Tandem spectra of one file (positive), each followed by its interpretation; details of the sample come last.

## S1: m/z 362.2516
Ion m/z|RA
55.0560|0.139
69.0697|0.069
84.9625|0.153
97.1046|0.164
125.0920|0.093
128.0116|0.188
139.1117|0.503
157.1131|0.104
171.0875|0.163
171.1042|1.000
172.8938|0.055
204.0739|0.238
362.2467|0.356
Fragments with one fitting formula: 69.0697 C5H9+. Tentative formulas, best first: C18H36NO6+ (45% of fragment height). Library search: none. It comes off at 1632 s.

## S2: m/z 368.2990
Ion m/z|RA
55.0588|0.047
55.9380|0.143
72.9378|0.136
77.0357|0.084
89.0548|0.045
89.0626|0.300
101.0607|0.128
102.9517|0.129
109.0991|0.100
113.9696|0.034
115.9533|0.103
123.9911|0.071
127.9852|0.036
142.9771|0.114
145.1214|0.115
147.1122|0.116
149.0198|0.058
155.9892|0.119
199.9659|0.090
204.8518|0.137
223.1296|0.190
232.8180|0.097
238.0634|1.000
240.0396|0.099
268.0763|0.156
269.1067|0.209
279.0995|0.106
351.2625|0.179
Fragments with one fitting formula: 147.1122 C6H15N2O2+, 101.0607 C5H9O2+. No confident formula. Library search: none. It comes off at 1632 s.

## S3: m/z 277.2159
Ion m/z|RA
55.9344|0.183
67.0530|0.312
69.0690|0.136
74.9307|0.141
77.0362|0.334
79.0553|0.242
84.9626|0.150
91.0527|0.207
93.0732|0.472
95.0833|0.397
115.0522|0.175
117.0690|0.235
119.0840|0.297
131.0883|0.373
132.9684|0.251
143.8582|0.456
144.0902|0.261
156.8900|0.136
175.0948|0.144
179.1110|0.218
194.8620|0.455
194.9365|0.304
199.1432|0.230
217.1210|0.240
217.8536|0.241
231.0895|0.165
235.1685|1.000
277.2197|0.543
The ion is C18H29O2+. Much of the strong signal is not assigned to this ion. It comes off at 1634 s.

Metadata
Source given for the study: vinegar
Acquired on: Agilent 5977B,  TripleTOF5600
Material: commercial vinegar
Data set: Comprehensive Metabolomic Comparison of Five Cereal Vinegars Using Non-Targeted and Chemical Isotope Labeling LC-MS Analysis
